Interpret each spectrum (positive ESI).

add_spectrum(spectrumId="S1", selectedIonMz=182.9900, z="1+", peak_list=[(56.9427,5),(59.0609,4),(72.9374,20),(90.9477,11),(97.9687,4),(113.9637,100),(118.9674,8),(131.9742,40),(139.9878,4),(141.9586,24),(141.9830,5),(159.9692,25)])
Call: Reads as inorganic or metal-containing ion. It comes off at 334 s.

add_spectrum(spectrumId="S2", selectedIonMz=438.3806, z="1+", peak_list=[(57.0704,15,"C4H9+"),(71.0859,18,"C5H11+"),(85.1013,12,"C6H13+"),(89.0598,100),(90.0630,4),(95.0857,4,"C7H11+"),(109.1012,4,"C8H13+"),(123.0804,4),(133.0859,61),(151.0967,5,"C6H15O4+"),(177.1122,11),(239.1488,52,"C10H23O6+"),(240.1523,5),(421.3529,9,"C23H49O6+ (loss of NH3)")])
Call: Ion C23H52NO6+, likely [M+NH4]+ of C23H48O6; structure open. Likely class: Organooxygen compounds. It comes off at 335 s.
Possible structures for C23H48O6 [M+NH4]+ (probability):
- 2-[2-[2-[2-(2-tridecoxyethoxy)ethoxy]ethoxy]ethoxy]ethanol, CCCCCCCCCCCCCOCCOCCOCCOCCOCCO: 0.13
- CCCCCCCCCCCC(C)OCCOCCOCCOCCOCCO (in silico): 0.08
- CCCCCCCC(CCCCC)OCCOCCOCCOCCOCCO: 0.03
- something else: 0.76

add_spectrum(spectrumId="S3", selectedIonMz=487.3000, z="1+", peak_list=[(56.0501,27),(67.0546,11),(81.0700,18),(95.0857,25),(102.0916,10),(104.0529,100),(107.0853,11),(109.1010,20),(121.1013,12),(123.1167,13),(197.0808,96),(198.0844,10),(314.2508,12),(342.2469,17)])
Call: By mass alone: 123.1167 C9H15+, 121.1013 C9H13+, 109.1010 C8H13+, 107.0853 C8H11+, 102.0916 C5H12NO+, 95.0857 C7H11+, 81.0700 C6H9+, 67.0546 C5H7+, 56.0501 C3H6N+. It comes off at 336 s.

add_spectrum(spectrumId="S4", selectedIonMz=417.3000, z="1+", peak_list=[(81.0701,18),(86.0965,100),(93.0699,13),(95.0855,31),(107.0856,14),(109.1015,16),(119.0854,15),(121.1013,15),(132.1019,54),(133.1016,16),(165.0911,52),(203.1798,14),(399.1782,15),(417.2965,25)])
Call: By mass alone: 133.1016 C10H13+, 121.1013 C9H13+, 119.0854 C9H11+, 109.1015 C8H13+, 107.0856 C8H11+, 95.0855 C7H11+, 93.0699 C7H9+, 86.0965 C5H12N+, 81.0701 C6H9+. It comes off at 336 s.

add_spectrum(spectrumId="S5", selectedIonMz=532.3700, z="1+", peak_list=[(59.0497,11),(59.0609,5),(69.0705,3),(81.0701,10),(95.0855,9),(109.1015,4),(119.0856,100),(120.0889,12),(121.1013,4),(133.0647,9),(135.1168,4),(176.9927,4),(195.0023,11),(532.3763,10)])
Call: By mass alone: 119.0856 C9H11+, 95.0855 C7H11+, 81.0701 C6H9+, 59.0497 C3H7O+. It comes off at 337 s.

add_spectrum(spectrumId="S6", selectedIonMz=338.3413, z="1+", peak_list=[(57.0704,49,"C4H9+"),(69.0702,64,"C5H9+"),(71.0859,36,"C5H11+"),(81.0701,54,"C6H9+"),(83.0856,76,"C6H11+"),(95.0856,61,"C7H11+"),(97.1012,67,"C7H13+"),(109.1012,38,"C8H13+"),(111.1169,38,"C8H15+"),(121.1012,35,"C9H13+"),(135.1167,39,"C10H15+"),(303.3033,29,"C22H39+ (loss of H2O + NH3)"),(321.3138,37,"C22H41O+ (loss of NH3)"),(338.3412,100,"precursor")])
Call: Ion C22H44NO+, likely [M+H]+ of C22H43NO; structure open. It comes off at 337 s.

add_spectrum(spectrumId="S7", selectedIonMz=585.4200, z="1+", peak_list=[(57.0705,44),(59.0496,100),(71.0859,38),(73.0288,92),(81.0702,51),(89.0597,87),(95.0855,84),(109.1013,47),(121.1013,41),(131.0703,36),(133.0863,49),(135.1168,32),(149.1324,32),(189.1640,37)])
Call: Ranked ion formulas (unconfirmed): C29H61O11+, score 0.37. By mass alone: 149.1324 C11H17+, 135.1168 C10H15+, 133.0863 C6H13O3+, 121.1013 C9H13+, 109.1013 C8H13+, 95.0855 C7H11+, 89.0597 C4H9O2+, 81.0702 C6H9+, 73.0288 C3H5O2+, 71.0859 C5H11+, 59.0496 C3H7O+, 57.0705 C4H9+. It comes off at 337 s.

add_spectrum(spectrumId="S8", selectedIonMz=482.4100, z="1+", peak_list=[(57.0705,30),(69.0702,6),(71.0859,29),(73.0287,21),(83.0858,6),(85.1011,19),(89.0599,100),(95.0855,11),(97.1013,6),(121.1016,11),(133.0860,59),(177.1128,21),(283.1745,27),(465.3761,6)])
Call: By mass alone: 121.1016 C9H13+, 97.1013 C7H13+, 95.0855 C7H11+, 89.0599 C4H9O2+, 85.1011 C6H13+, 83.0858 C6H11+, 73.0287 C3H5O2+, 71.0859 C5H11+, 69.0702 C5H9+, 57.0705 C4H9+. It comes off at 337 s.

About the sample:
Species: Mus musculus
MS platform: Q Exactive
Preparation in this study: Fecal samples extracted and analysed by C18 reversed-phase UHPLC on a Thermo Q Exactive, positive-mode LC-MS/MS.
Strain: C57BL/6N
Medium: regular chow diet
Latitude and longitude as deposited: 42.06 N, 87.67 W
Time: day 2 of sleep disruption
Material: feces
Method: C18 RP UHPLC, Q Exactive, positive mode
Treatment: sleep disruption
Title: ONR MouseStudy
MassIVE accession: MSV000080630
